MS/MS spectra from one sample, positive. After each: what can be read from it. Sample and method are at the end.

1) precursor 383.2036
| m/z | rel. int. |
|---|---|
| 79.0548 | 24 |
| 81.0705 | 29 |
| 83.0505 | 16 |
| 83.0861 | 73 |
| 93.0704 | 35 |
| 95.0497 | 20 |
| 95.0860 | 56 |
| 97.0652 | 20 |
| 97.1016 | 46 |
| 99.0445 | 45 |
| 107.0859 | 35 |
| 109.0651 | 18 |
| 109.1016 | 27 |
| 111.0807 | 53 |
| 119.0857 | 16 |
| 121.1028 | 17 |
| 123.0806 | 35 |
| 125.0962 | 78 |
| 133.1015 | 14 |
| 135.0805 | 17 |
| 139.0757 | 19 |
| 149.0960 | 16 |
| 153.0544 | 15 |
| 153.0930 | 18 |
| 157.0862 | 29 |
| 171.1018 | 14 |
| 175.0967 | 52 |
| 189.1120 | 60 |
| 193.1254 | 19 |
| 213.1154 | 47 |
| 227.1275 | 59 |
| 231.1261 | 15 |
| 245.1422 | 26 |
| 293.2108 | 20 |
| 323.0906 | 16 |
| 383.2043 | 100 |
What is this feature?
[M+Na]+ of C18H32O7; best candidate, uncertain: Tributyl citrate, CCCCOC(=O)CC(O)(CC(=O)OCCCC)C(=O)OCCCC. The call may need more than this one scan. (p = 0.53). Eluted at 3.8 min.
Candidates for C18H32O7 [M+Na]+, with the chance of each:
Tributyl citrate, CCCCOC(=O)CC(O)(CC(=O)OCCCC)C(=O)OCCCC: 53%
other: 47%
Peak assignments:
383.2043 = precursor
227.1275 = C12H19O4+
189.1120 = C9H17O4+
175.0967 = C8H15O4+
171.1018 = C9H15O3+
157.0862 = C8H13O3+
153.0544 = C8H9O3+
149.0960 = C10H13O+
139.0757 = C8H11O2+
133.1015 = C10H13+
119.0857 = C9H11+
111.0807 = C7H11O+
109.1016 = C8H13+
109.0651 = C7H9O+
107.0859 = C8H11+
99.0445 = C5H7O2+
97.1016 = C7H13+
97.0652 = C6H9O+
95.0860 = C7H11+
95.0497 = C6H7O+
93.0704 = C7H9+
83.0861 = C6H11+
81.0705 = C6H9+
79.0548 = C6H7+

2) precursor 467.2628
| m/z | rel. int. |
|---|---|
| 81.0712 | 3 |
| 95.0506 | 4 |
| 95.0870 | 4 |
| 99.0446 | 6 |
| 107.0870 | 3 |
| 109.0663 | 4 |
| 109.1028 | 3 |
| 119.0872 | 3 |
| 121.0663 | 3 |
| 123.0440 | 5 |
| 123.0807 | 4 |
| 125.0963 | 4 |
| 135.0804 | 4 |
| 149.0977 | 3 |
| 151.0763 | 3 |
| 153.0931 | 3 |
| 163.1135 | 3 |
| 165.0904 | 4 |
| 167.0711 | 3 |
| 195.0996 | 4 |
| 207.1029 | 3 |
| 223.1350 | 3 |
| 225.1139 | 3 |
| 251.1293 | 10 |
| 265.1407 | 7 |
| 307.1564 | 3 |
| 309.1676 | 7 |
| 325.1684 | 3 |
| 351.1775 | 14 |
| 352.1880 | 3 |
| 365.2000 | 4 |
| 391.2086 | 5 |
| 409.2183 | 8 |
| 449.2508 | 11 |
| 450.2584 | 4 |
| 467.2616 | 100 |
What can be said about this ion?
By mass alone: 123.0440 C7H7O2+, 99.0446 C5H7O2+. Eluted at 3.3 min.

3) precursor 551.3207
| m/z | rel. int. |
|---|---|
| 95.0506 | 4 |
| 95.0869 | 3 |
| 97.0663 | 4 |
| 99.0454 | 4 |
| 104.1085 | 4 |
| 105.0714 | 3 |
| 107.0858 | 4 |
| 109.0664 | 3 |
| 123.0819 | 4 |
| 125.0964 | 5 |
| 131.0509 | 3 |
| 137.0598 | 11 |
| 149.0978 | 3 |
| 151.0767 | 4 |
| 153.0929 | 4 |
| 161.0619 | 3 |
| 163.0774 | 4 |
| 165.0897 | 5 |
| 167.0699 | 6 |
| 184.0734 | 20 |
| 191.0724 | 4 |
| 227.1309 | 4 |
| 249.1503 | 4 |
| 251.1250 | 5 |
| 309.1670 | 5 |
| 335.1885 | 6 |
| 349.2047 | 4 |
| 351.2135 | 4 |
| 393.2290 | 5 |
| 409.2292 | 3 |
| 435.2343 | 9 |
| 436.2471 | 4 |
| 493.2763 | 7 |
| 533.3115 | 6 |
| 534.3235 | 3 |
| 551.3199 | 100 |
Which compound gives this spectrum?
Precursor loses H2O to 533.3115. By mass alone: 137.0598 C8H9O2+, 107.0858 C8H11+. Eluted at 3.7 min.

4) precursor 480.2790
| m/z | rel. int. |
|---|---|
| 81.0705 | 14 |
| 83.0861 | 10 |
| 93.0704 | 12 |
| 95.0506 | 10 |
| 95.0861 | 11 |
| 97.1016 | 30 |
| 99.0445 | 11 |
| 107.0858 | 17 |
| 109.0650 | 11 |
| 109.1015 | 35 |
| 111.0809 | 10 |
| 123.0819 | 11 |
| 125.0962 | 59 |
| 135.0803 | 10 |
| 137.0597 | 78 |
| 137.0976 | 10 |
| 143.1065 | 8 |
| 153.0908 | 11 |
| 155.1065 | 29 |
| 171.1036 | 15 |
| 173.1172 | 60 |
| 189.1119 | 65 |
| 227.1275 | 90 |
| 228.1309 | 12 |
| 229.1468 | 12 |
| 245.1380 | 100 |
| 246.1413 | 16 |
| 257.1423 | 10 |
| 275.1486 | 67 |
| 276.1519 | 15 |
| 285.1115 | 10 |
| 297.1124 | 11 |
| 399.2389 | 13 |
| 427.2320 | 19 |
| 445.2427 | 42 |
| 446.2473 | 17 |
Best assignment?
Best ion formula, uncertain: C22H42NO10+. Eluted at 3.7 min.
Peak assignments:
445.2427 = C22H37O9+ (loss of H2O + NH3)
427.2320 = C22H35O8+ (loss of 2 H2O + NH3)
399.2389 = C21H35O7+ (loss of CH7NO3)
275.1486 = C13H23O6+
245.1380 = C12H21O5+
229.1468 = C15H19NO+•
227.1275 = C12H19O4+
189.1119 = C9H17O4+
173.1172 = C9H17O3+
171.1036 = C12H13N+•
155.1065 = C9H15O2+
153.0908 = C9H13O2+
143.1065 = C8H15O2+
137.0597 = C8H9O2+
111.0809 = C7H11O+
109.1015 = C8H13+
109.0650 = C7H9O+
107.0858 = C8H11+
99.0445 = C5H7O2+
97.1016 = C7H13+
95.0861 = C7H11+
93.0704 = C7H9+
83.0861 = C6H11+
81.0705 = C6H9+

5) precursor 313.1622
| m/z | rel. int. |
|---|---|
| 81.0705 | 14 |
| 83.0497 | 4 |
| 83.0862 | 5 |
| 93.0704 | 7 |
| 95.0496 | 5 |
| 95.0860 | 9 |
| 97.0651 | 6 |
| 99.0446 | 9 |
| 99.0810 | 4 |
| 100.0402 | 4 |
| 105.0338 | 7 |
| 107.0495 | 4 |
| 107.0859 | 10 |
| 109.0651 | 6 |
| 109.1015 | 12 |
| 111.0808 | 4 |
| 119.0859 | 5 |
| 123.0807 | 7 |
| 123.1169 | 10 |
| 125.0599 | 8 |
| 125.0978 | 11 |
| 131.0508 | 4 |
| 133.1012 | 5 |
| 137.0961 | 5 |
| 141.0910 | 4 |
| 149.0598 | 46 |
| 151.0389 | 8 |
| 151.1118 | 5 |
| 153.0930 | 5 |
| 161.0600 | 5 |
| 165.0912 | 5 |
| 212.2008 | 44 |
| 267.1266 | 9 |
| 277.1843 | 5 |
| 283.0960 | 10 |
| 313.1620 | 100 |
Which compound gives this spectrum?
Best ion formula, uncertain: C14H26NaO6+. The call may need more than this one scan. (p = 0.60). Eluted at 3.6 min.
Peak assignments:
313.1620 = precursor
165.0912 = C10H13O2+
161.0600 = C10H9O2+
151.1118 = C10H15O+
151.0389 = C8H7O3+
149.0598 = C9H9O2+
141.0910 = C8H13O2+
137.0961 = C9H13O+
133.1012 = C10H13+
125.0599 = C7H9O2+
123.1169 = C9H15+
119.0859 = C9H11+
111.0808 = C7H11O+
109.1015 = C8H13+
109.0651 = C7H9O+
107.0859 = C8H11+
107.0495 = C7H7O+
105.0338 = C7H5O+
99.0810 = C6H11O+
99.0446 = C5H7O2+
97.0651 = C6H9O+
95.0860 = C7H11+
95.0496 = C6H7O+
93.0704 = C7H9+
83.0862 = C6H11+
83.0497 = C5H7O+
81.0705 = C6H9+

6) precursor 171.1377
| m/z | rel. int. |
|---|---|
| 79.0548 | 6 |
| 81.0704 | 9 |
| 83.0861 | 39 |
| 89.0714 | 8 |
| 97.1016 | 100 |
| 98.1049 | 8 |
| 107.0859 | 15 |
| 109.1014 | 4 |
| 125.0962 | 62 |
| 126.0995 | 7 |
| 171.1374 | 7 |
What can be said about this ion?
A weak lead: FA 8:1 ethyl ester, C10H18O2, [M+H]+. (p = 0.69). Eluted at 3.7 min.
Peak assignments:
171.1374 = precursor
109.1014 = C8H13+ (loss of C2H6O2)
107.0859 = C8H11+ (loss of C2H8O2)
97.1016 = C7H13+ (loss of C3H6O2)
83.0861 = C6H11+ (loss of C4H8O2)
81.0704 = C6H9+ (loss of C4H10O2)
79.0548 = C6H7+ (loss of C4H12O2)

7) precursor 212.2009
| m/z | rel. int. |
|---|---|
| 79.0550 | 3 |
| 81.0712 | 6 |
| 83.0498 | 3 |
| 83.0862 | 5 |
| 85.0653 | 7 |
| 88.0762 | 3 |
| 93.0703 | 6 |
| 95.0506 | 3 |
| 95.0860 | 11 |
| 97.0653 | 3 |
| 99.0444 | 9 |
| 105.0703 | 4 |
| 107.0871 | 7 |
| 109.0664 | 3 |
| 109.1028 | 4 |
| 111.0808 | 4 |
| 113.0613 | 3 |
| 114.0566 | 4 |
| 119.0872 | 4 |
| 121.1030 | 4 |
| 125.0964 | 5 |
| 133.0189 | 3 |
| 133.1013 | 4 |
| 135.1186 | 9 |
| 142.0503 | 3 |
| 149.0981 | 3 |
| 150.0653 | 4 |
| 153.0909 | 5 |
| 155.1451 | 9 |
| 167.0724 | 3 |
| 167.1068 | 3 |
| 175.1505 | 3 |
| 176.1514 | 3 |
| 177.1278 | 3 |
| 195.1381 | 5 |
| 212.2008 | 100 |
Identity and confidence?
Best ion formula, uncertain: C13H26NO+. The call may need more than this one scan. Eluted at 3.7 min.

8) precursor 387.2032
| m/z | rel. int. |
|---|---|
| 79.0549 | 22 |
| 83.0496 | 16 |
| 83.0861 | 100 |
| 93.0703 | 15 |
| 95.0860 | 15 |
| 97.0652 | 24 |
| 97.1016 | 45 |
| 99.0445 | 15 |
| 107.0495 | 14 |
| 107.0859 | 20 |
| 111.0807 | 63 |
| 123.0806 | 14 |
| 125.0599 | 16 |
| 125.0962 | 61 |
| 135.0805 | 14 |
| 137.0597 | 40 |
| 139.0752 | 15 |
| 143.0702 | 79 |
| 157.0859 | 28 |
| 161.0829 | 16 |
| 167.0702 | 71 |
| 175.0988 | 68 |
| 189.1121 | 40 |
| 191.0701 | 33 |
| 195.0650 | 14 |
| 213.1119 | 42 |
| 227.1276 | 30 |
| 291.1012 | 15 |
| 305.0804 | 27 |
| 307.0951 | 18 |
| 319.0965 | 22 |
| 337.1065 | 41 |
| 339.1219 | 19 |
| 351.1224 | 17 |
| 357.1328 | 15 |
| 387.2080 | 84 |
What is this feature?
By mass alone: 157.0859 C8H13O3+, 143.0702 C7H11O3+, 125.0599 C7H9O2+, 111.0807 C7H11O+, 107.0859 C8H11+, 107.0495 C7H7O+, 99.0445 C5H7O2+, 97.1016 C7H13+, 97.0652 C6H9O+, 95.0860 C7H11+, 93.0703 C7H9+, 83.0861 C6H11+, 83.0496 C5H7O+, 79.0549 C6H7+. Eluted at 3.5 min.

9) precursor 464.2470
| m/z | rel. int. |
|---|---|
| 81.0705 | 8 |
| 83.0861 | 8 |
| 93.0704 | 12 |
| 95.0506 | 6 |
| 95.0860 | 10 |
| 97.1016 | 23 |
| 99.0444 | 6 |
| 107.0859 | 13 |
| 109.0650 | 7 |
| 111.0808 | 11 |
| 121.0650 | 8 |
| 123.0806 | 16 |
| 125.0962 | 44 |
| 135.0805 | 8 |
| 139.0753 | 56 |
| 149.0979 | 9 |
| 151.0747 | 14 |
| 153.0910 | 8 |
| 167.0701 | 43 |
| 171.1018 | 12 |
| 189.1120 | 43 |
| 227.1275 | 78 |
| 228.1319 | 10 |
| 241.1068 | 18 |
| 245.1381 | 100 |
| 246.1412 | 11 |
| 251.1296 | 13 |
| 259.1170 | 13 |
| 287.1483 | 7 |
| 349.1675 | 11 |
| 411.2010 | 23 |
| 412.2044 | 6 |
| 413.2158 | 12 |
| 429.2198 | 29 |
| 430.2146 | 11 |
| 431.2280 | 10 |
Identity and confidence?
Best ion formula, uncertain: C21H38NO10+. Eluted at 3.5 min.
Peak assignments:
411.2010 = C21H31O8+ (loss of 2 H2O + NH3)
287.1483 = C14H23O6+
259.1170 = C12H19O6+
245.1381 = C12H21O5+
241.1068 = C12H17O5+
227.1275 = C12H19O4+
189.1120 = C9H17O4+
171.1018 = C9H15O3+
167.0701 = C9H11O3+
153.0910 = C9H13O2+
151.0747 = C9H11O2+
139.0753 = C8H11O2+
121.0650 = C8H9O+
111.0808 = C7H11O+
109.0650 = C7H9O+
107.0859 = C8H11+
99.0444 = C5H7O2+
97.1016 = C7H13+
95.0860 = C7H11+
93.0704 = C7H9+
83.0861 = C6H11+
81.0705 = C6H9+

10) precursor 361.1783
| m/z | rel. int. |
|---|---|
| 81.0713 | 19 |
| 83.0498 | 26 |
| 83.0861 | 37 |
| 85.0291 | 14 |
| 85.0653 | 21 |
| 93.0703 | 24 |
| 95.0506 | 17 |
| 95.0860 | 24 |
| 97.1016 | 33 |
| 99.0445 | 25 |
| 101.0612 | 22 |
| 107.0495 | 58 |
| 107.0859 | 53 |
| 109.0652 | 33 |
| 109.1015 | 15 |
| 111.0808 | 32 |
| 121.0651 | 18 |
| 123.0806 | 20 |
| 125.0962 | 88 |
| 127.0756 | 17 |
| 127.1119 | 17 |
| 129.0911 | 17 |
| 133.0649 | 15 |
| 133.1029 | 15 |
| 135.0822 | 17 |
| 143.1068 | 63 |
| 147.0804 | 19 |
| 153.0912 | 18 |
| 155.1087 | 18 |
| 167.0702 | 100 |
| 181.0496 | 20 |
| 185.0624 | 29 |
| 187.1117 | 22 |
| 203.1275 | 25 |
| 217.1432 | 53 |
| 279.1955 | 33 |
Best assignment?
Formula candidates: C17H30O6P+ (score 0.11, explains 92%). By mass alone: 153.0912 C9H13O2+, 143.1068 C8H15O2+, 129.0911 C7H13O2+, 127.1119 C8H15O+, 127.0756 C7H11O2+, 121.0651 C8H9O+, 111.0808 C7H11O+, 109.1015 C8H13+, 109.0652 C7H9O+, 107.0859 C8H11+, 107.0495 C7H7O+, 99.0445 C5H7O2+, 97.1016 C7H13+, 95.0860 C7H11+, 93.0703 C7H9+, 85.0653 C5H9O+, 83.0861 C6H11+, 83.0498 C5H7O+. Eluted at 3.3 min.

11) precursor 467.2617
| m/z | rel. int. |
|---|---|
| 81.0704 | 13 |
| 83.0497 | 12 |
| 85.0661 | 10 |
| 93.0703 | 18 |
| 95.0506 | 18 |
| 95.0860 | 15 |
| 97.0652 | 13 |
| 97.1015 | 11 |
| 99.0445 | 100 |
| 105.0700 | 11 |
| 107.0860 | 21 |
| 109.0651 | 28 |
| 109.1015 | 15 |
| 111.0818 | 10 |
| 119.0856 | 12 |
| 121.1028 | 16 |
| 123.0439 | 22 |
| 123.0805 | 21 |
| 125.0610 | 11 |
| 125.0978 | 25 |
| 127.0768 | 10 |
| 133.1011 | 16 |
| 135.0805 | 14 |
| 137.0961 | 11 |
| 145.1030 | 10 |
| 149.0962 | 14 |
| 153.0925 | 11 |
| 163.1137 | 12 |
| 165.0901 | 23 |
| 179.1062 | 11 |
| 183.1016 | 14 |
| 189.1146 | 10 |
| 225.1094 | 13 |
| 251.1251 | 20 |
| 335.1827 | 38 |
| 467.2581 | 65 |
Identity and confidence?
By mass alone: 149.0962 C10H13O+, 137.0961 C9H13O+, 133.1011 C10H13+, 123.0439 C7H7O2+, 119.0856 C9H11+, 109.1015 C8H13+, 109.0651 C7H9O+, 107.0860 C8H11+, 105.0700 C8H9+, 99.0445 C5H7O2+, 97.1015 C7H13+, 97.0652 C6H9O+, 95.0860 C7H11+, 93.0703 C7H9+, 83.0497 C5H7O+, 81.0704 C6H9+. Eluted at 4.0 min.

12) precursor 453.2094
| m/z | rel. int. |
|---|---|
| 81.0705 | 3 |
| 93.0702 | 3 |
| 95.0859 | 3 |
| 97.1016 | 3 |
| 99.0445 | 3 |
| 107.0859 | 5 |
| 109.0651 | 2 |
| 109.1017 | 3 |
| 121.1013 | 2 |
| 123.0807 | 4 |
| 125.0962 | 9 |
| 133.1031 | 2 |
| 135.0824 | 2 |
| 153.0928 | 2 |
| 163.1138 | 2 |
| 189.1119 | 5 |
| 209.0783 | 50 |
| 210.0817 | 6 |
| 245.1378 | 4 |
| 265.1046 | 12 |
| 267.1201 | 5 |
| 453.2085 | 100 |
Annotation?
Ion C21H34NaO9+, likely [M+Na]+ of C21H34O9; structure open. (p = 0.88). Eluted at 3.8 min.
Peak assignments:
453.2085 = precursor
267.1201 = C12H20NaO5+
265.1046 = C12H18NaO5+
245.1378 = C12H21O5+
209.0783 = C9H14NaO4+
189.1119 = C9H17O4+
121.1013 = C9H13+
109.1017 = C8H13+
109.0651 = C7H9O+
107.0859 = C8H11+
99.0445 = C5H7O2+
97.1016 = C7H13+
95.0859 = C7H11+
93.0702 = C7H9+
81.0705 = C6H9+

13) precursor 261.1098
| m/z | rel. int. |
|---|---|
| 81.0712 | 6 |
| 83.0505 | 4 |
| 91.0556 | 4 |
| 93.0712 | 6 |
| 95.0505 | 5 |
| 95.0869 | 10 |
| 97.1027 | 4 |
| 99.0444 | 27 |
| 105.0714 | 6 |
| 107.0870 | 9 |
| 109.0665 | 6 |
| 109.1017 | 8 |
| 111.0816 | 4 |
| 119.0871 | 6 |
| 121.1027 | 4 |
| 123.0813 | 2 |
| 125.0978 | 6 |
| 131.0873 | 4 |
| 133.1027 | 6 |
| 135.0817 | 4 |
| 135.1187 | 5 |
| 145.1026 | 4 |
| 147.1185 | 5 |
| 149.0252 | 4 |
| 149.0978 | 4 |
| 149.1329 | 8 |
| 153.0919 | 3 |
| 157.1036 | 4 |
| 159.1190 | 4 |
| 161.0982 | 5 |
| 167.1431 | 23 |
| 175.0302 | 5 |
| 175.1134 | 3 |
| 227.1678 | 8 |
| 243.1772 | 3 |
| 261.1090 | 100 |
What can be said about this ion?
The ion is C13H18NaO4+. This ion alone may not settle the call. Eluted at 3.9 min.

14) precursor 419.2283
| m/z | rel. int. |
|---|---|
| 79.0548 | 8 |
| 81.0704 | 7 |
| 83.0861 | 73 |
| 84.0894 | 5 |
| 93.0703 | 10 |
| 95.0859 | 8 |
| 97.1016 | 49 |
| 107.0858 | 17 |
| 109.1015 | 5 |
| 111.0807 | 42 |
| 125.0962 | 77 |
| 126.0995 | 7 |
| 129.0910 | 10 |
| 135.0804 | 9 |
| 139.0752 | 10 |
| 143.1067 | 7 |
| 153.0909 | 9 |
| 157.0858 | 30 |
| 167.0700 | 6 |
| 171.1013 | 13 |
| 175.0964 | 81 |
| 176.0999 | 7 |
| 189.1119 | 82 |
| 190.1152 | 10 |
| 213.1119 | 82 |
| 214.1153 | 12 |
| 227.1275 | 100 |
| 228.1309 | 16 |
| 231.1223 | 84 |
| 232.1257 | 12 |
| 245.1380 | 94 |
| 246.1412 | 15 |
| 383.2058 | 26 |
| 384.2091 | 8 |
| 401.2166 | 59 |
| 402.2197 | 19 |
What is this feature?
Best ion formula, uncertain: C20H35O9+. Eluted at 3.7 min.
Peak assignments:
401.2166 = C20H33O8+ (loss of H2O)
383.2058 = C20H31O7+ (loss of 2 H2O)
245.1380 = C12H21O5+
231.1223 = C11H19O5+
227.1275 = C12H19O4+
213.1119 = C11H17O4+
189.1119 = C9H17O4+
175.0964 = C8H15O4+
171.1013 = C9H15O3+
167.0700 = C9H11O3+
157.0858 = C8H13O3+
153.0909 = C9H13O2+
143.1067 = C8H15O2+
139.0752 = C8H11O2+
129.0910 = C7H13O2+
111.0807 = C7H11O+
109.1015 = C8H13+
107.0858 = C8H11+
97.1016 = C7H13+
95.0859 = C7H11+
93.0703 = C7H9+
83.0861 = C6H11+
81.0704 = C6H9+
79.0548 = C6H7+

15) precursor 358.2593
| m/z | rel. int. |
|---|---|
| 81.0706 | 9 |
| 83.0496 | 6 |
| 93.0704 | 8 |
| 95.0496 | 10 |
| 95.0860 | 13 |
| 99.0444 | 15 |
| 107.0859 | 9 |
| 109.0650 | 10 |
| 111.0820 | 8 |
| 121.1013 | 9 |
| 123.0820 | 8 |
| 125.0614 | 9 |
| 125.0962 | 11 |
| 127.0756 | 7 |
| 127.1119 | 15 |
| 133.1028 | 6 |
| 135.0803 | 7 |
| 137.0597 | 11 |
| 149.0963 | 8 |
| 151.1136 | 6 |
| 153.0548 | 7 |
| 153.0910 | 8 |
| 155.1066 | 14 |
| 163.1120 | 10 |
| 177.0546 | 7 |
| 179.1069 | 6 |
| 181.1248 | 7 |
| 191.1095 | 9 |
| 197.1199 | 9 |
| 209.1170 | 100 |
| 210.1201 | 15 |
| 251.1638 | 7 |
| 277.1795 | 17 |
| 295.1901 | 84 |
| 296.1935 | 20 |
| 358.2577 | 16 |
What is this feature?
Best ion formula, uncertain: C19H36NO5+. The call may need more than this one scan. (p = 0.52). Eluted at 3.5 min.
Peak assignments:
358.2577 = precursor
295.1901 = C17H27O4+ (loss of C2H9NO)
277.1795 = C17H25O3+ (loss of C2H11NO2)
179.1069 = C11H15O2+
177.0546 = C10H9O3+
163.1120 = C11H15O+
155.1066 = C9H15O2+
153.0910 = C9H13O2+
153.0548 = C8H9O3+
149.0963 = C10H13O+
137.0597 = C8H9O2+
127.1119 = C8H15O+
127.0756 = C7H11O2+
121.1013 = C9H13+
109.0650 = C7H9O+
107.0859 = C8H11+
99.0444 = C5H7O2+
95.0860 = C7H11+
95.0496 = C6H7O+
93.0704 = C7H9+
83.0496 = C5H7O+
81.0706 = C6H9+

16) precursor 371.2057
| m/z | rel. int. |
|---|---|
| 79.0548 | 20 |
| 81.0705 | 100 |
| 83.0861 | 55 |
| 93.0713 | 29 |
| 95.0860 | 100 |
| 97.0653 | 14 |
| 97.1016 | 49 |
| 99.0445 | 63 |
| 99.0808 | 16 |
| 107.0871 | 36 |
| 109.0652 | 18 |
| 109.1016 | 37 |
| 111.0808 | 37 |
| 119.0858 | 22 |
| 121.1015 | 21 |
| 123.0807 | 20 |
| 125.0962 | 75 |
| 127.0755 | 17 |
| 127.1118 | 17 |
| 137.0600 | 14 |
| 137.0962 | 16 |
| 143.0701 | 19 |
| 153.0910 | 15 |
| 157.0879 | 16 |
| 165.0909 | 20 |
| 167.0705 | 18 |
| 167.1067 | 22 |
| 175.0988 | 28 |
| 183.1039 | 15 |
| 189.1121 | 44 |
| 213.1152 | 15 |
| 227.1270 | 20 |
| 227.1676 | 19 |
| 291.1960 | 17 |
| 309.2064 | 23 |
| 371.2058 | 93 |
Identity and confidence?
Formula candidates: C19H31O7+ (score 0.57, explains 83%). Under C19H31O7+: fragment formulas: 309.2064 C18H29O4+, 291.1960 C18H27O3+, 227.1270 C12H19O4+, 189.1121 C9H17O4+, 167.1067 C10H15O2+, 167.0705 C9H11O3+, 165.0909 C10H13O2+, 153.0910 C9H13O2+, 143.0701 C7H11O3+, 137.0962 C9H13O+, 137.0600 C8H9O2+, 127.1118 C8H15O+, 127.0755 C7H11O2+, 121.1015 C9H13+, 119.0858 C9H11+, 111.0808 C7H11O+, 109.1016 C8H13+, 109.0652 C7H9O+, 99.0808 C6H11O+, 99.0445 C5H7O2+, 97.1016 C7H13+, 97.0653 C6H9O+, 95.0860 C7H11+, 83.0861 C6H11+, 81.0705 C6H9+, 79.0548 C6H7+. Eluted at 3.8 min.

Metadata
Source: Homo sapiens
MS platform: Q Exactive
Preparation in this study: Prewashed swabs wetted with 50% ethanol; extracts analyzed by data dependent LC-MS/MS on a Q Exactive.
Extract: 50% ethanol swab
Material: skin and surface swab
Dataset: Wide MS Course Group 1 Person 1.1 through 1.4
